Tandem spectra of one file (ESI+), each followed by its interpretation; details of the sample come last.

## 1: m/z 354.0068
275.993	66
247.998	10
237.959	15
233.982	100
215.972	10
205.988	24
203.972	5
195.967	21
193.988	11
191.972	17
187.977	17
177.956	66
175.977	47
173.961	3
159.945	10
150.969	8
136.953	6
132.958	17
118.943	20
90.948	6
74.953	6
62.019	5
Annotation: Likely inorganic or metal-containing ion. Confidence 0.80. Eluted at 0.8 min.

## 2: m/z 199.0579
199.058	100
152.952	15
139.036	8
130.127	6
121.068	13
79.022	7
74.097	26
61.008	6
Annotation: Precursor loses C2H4O2 to 139.036. Eluted at 0.8 min.

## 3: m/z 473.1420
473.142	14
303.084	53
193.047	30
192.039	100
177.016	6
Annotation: Ion C22H26NaO10+, likely [M+Na]+ of C22H26O10; structure open. Confidence 0.73. Eluted at 1.0 min.
Peak assignments: m/z 177.016 C7H6NaO4+ | m/z 193.047 C8H10NaO4+ | m/z 303.084 C14H16NaO6+ | m/z 473.142 C22H26NaO10+ (precursor)

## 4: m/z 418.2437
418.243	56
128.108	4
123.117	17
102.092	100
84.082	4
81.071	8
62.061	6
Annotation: Best ion formula, uncertain: C20H36NO8+. Another ion of the same compound would help confirm this. Confidence 0.67. Eluted at 1.0 min.
Peak assignments: m/z 62.061 C2H8NO+ | m/z 81.071 C6H9+ | m/z 102.092 C5H12NO+ | m/z 123.117 C9H15+ | m/z 418.243 C20H36NO8+ (precursor)

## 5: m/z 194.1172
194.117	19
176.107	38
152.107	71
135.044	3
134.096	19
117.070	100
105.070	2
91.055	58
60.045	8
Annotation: Ion C11H16NO2+, likely [M+H]+ of C11H15NO2; structure open. A better scan would help confirm this. Confidence 0.90. Eluted at 1.3 min.
Peak assignments: m/z 60.045 C2H6NO+ | m/z 91.055 C7H7+ | m/z 117.070 C9H9+ (C2H7NO2 lost) | m/z 134.096 C9H12N+ (C2H4O2 lost) | m/z 152.107 C9H14NO+ (C2H2O lost) | m/z 176.107 C11H14NO+ (H2O lost) | m/z 194.117 C11H16NO2+ (precursor)
Structure candidates for C11H15NO2 [M+H]+, most likely first: N-(1-Hydroxy-3-phenylpropan-2-yl)acetamide, CC(=O)NC(CO)Cc1ccccc1: 45% | none of these: 55%

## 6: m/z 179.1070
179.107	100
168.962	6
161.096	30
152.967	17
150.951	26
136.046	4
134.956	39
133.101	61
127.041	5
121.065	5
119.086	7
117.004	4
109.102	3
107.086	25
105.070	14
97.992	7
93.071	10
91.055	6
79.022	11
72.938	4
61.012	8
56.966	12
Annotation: Composition C11H15O2+; not identified further. Confidence 1.00. Eluted at 1.5 min.
Peak assignments: m/z 91.055 C7H7+ (C4H8O2 lost) | m/z 93.071 C7H9+ (C4H6O2 lost) | m/z 105.070 C8H9+ (C3H6O2 lost) | m/z 107.086 C8H11+ (C3H4O2 lost) | m/z 109.102 C8H13+ (C3H2O2 lost) | m/z 119.086 C9H11+ (C2H4O2 lost) | m/z 121.065 C8H9O+ (C3H6O lost) | m/z 133.101 C10H13+ (CH2O2 lost) | m/z 161.096 C11H13O+ (H2O lost) | m/z 179.107 C11H15O2+ (precursor)
Structure candidates, most likely first: Loliolide, CC1(C)CC(O)CC2(C)OC(=O)C=C12 as [M+H-H2O]+: 26% | Actinidiolide, CC1(C)CC=CC2(C)OC(=O)C=C12 as [M+H]+: 14% | 4a,7-dimethyl-6,8a-dihydro-5H-chromen-2-one, CC1=CC2OC(=O)C=CC2(C)CC1 as [M+H]+: 6% | 5,7,7-trimethyl-6,7a-dihydro-1-benzofuran-2-one, CC1=CC2=CC(=O)OC2C(C)(C)C1 as [M+H]+: 3% | none of these: 51%

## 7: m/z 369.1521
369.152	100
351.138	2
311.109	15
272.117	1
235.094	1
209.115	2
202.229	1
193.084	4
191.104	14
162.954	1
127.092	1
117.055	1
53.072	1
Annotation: Best ion formula, uncertain: C16H26NaO8+. Confidence 0.75. Eluted at 1.9 min.
Peak assignments: m/z 117.055 C5H9O3+ | m/z 191.104 C10H16NaO2+ | m/z 193.084 C9H14NaO3+ | m/z 209.115 C10H18NaO3+ | m/z 235.094 C11H16NaO4+ | m/z 311.109 C13H20NaO7+ (C3H6O lost) | m/z 369.152 C16H26NaO8+ (precursor)

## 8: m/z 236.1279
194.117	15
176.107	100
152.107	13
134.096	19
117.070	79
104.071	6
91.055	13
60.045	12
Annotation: Likely 2(S)-2-acetamido-3-phenylpropylacetate, CC(=O)NC(COC(C)=O)Cc1ccccc1 (C13H17NO3, [M+H]+). Confidence 0.80. Eluted at 2.0 min.
Peak assignments: m/z 60.045 C2H6NO+ | m/z 91.055 C7H7+ benzyl/tropylium | m/z 104.071 C4H10NO2+ | m/z 117.070 C9H9+ | m/z 134.096 C9H12N+ | m/z 152.107 C9H14NO+ (C4H4O2 lost) | m/z 176.107 C11H14NO+ (C2H4O2 lost) | m/z 194.117 C11H16NO2+ (C2H2O lost)
Structure candidates for C13H17NO3 [M+H]+, most likely first: 2(S)-2-acetamido-3-phenylpropylacetate, CC(=O)NC(COC(C)=O)Cc1ccccc1: 80% | none of these: 20%

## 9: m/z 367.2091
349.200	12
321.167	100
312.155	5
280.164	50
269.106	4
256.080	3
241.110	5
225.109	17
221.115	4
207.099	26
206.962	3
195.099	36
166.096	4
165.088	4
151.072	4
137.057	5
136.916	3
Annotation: Formula candidates: C18H32NaO6+, score 0.57. If right, neutral C18H32O6, [M+Na]+. If C18H32NaO6+: main product ions: 349.200 C18H30NaO5+, 321.167 C16H26NaO5+, 241.110 C12H17O5+, 225.109 C10H18NaO4+, 207.099 C10H16NaO3+, 195.099 C9H16NaO3+, 165.088 C8H14NaO2+, 137.057 C6H10NaO2+. Precursor loses H2O to 349.200, C2H6O to 321.167. Eluted at 2.6 min.

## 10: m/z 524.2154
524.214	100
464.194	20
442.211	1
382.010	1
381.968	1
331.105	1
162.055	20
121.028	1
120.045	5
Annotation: Formula candidates: C25H34NO11+, score 0.18. Precursor loses C2H4O2 to 464.194. Eluted at 3.1 min.

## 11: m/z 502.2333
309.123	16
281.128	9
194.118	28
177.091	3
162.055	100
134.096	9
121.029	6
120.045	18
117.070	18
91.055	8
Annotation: Best ion formula, uncertain: C29H32N3O5+. A better scan would help confirm this. Confidence 0.76. Eluted at 3.1 min.
Peak assignments: m/z 91.055 C7H7+ | m/z 117.070 C9H9+ | m/z 120.045 C7H6NO+ | m/z 121.029 C7H5O2+ | m/z 134.096 C9H12N+ | m/z 162.055 C9H8NO2+ | m/z 194.118 C11H16NO2+ | m/z 281.128 C17H17N2O2+ | m/z 309.123 C18H17N2O3+

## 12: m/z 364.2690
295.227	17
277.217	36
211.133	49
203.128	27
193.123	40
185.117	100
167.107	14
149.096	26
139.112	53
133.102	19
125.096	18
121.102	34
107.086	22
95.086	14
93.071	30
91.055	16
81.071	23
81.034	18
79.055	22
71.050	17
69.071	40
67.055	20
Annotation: Best ion formula, uncertain: C18H38NO6+. Confidence 0.69. Eluted at 3.1 min.
Peak assignments: m/z 67.055 C5H7+ | m/z 69.071 C5H9+ | m/z 71.050 C4H7O+ | m/z 79.055 C6H7+ | m/z 81.034 C5H5O+ | m/z 81.071 C6H9+ | m/z 91.055 C7H7+ | m/z 93.071 C7H9+ | m/z 95.086 C7H11+ | m/z 107.086 C8H11+ | m/z 121.102 C9H13+ | m/z 125.096 C8H13O+ | m/z 133.102 C10H13+ | m/z 139.112 C9H15O+ | m/z 149.096 C10H13O+ | m/z 167.107 C10H15O2+ | m/z 185.117 C10H17O3+ | m/z 193.123 C12H17O2+ | m/z 203.128 C10H19O4+

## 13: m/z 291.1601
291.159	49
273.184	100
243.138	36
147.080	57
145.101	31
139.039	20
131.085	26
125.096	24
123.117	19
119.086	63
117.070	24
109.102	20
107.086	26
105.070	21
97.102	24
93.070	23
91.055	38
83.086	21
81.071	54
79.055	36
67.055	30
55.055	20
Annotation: Ion C15H24NaO4+, likely [M+Na]+ of C15H24O4; structure open. Confidence 0.74. Eluted at 3.2 min.
Peak assignments: m/z 55.055 C4H7+ | m/z 67.055 C5H7+ | m/z 79.055 C6H7+ | m/z 81.071 C6H9+ | m/z 83.086 C6H11+ | m/z 91.055 C7H7+ | m/z 93.070 C7H9+ | m/z 97.102 C7H13+ | m/z 105.070 C8H9+ | m/z 107.086 C8H11+ | m/z 109.102 C8H13+ | m/z 117.070 C9H9+ | m/z 119.086 C9H11+ | m/z 123.117 C9H15+ | m/z 125.096 C8H13O+ | m/z 131.085 C10H11+ | m/z 139.039 C7H7O3+ | m/z 145.101 C11H13+ | m/z 147.080 C10H11O+ | m/z 243.138 C14H20NaO2+ (CH4O2 lost) | m/z 291.159 C15H24NaO4+ (precursor)

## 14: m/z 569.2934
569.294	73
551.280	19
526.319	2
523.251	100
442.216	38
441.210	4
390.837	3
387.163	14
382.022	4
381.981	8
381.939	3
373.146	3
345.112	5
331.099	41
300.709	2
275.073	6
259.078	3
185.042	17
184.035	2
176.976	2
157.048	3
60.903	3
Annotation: Ion C27H46NaO11+, likely [M+Na]+ of C27H46O11; structure open. Another ion of the same compound would help confirm this. Confidence 0.75. Eluted at 3.5 min.
Peak assignments: m/z 185.042 C6H10NaO5+ | m/z 331.099 C12H20NaO9+ | m/z 523.251 C25H40NaO10+ (C2H6O lost) | m/z 551.280 C27H44NaO10+ (H2O lost) | m/z 569.294 C27H46NaO11+ (precursor)

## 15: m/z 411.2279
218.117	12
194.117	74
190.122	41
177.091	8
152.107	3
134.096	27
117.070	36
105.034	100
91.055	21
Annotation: Ion C24H31N2O4+, likely [M+H]+ of C24H30N2O4; structure open. Confidence 0.88. Eluted at 3.6 min.
Peak assignments: m/z 91.055 C7H7+ | m/z 105.034 C7H5O+ | m/z 117.070 C9H9+ | m/z 134.096 C9H12N+ | m/z 177.091 C11H13O2+ | m/z 190.122 C12H16NO+ | m/z 194.117 C11H16NO2+ | m/z 218.117 C13H16NO2+
Structure candidates for C24H30N2O4 [M+H]+, most likely first: CCC(C)C(NC(=O)c1ccccc1)C(=O)NC(CCc1ccccc1)C(=O)CO: 30% | COc1cc2c(cc1OC)CN(C(=O)C(NC(=O)c1ccccc1)C(C)(C)C)CC2: 6% | none of these: 64%

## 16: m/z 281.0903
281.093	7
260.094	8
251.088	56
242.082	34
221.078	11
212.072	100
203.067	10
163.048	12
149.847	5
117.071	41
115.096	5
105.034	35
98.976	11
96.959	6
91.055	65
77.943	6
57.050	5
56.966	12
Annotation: Fragments with one fitting formula: 117.071 C9H9+, 91.055 C7H7+. Commonly read as 91.055 (benzyl or tropylium), though other structures fit. Eluted at 3.7 min.

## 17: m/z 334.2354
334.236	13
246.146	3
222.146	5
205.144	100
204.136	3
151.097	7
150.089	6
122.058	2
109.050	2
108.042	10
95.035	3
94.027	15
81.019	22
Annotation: Formula candidates: C15H32N3O5+, score 0.22. Eluted at 4.1 min.

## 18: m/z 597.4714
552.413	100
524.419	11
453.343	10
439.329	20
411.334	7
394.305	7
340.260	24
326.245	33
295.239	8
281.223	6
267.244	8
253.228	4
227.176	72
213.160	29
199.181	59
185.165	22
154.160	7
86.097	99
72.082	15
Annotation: Precursor loses C2H7N to 552.413. Fragments with one fitting formula: 154.160 C10H20N+, 86.097 C5H12N+, 72.082 C4H10N+. Commonly read as 86.097 (leucine or isoleucine immonium), though other structures fit. Eluted at 4.4 min.

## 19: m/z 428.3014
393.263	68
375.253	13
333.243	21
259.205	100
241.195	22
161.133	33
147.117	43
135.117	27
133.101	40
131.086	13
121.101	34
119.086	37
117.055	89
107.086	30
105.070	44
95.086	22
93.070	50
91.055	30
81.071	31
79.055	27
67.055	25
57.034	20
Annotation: Precursor loses H2O + NH3 to 393.263. Fragments with one fitting formula: 119.086 C9H11+, 117.055 C5H9O3+, 95.086 C7H11+, 93.070 C7H9+, 91.055 C7H7+, 81.071 C6H9+, 79.055 C6H7+, 67.055 C5H7+, 57.034 C3H5O+. Commonly read as 91.055 (benzyl or tropylium), though other structures fit. Eluted at 4.4 min.

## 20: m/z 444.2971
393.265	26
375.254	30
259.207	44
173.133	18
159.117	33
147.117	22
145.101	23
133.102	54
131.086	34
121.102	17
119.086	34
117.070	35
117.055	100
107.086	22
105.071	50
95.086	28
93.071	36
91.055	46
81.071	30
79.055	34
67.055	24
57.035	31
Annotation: Best ion formula, uncertain: C23H42NO7+. Eluted at 4.5 min.
Peak assignments: m/z 57.035 C3H5O+ | m/z 67.055 C5H7+ | m/z 79.055 C6H7+ | m/z 81.071 C6H9+ | m/z 91.055 C7H7+ | m/z 93.071 C7H9+ | m/z 95.086 C7H11+ | m/z 105.071 C8H9+ | m/z 107.086 C8H11+ | m/z 117.055 C5H9O3+ | m/z 117.070 C9H9+ | m/z 119.086 C9H11+ | m/z 121.102 C9H13+ | m/z 131.086 C10H11+ | m/z 133.102 C10H13+ | m/z 145.101 C11H13+ | m/z 147.117 C11H15+ | m/z 159.117 C12H15+ | m/z 173.133 C13H17+

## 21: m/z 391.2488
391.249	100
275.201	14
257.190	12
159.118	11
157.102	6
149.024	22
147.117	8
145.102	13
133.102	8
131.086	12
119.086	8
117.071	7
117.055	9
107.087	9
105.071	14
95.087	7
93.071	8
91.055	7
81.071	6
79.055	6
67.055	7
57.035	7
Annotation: Ion C21H36NaO5+, likely [M+Na]+ of C21H36O5; structure open. A better scan would help confirm this. Confidence 0.84. Eluted at 4.5 min.
Peak assignments: m/z 57.035 C3H5O+ | m/z 67.055 C5H7+ | m/z 79.055 C6H7+ | m/z 81.071 C6H9+ | m/z 91.055 C7H7+ | m/z 93.071 C7H9+ | m/z 95.087 C7H11+ | m/z 105.071 C8H9+ | m/z 107.087 C8H11+ | m/z 117.055 C5H9O3+ | m/z 117.071 C9H9+ | m/z 119.086 C9H11+ | m/z 131.086 C10H11+ | m/z 133.102 C10H13+ | m/z 145.102 C11H13+ | m/z 147.117 C11H15+ | m/z 149.024 C8H5O3+ | m/z 157.102 C12H13+ | m/z 159.118 C12H15+ | m/z 391.249 C21H36NaO5+ (precursor)

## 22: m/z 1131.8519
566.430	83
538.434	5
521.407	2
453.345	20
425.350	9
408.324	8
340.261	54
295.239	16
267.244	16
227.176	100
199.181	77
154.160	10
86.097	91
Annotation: [2M+H]+ of C30H55N5O5; a weak lead is Viscumamide, CCC(C)C1NC(=O)C(CC(C)C)NC(=O)C(C(C)CC)NC(=O)C(CC(C)C)NC(=O)C(CC(C)C)NC1=O or something close to it. Class: Carboxylic acids and derivatives. Another ion of the same compound would help confirm this. Confidence 0.51. Eluted at 4.6 min.
Peak assignments: m/z 86.097 C5H12N+ | m/z 154.160 C10H20N+ | m/z 199.181 C11H23N2O+ | m/z 227.176 C12H23N2O2+ | m/z 267.244 C16H31N2O+

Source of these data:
Organism: Amorphophallus paeoniifolius
Mass spectrometer: Q Exactive
Preparation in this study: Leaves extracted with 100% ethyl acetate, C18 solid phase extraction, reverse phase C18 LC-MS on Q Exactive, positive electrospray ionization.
This injection: extract: ethyl acetate (100%); method: Q Exactive, reverse phase C18, ESI positive; material: leaves
Title: sdiv ecometabolomics toydataset
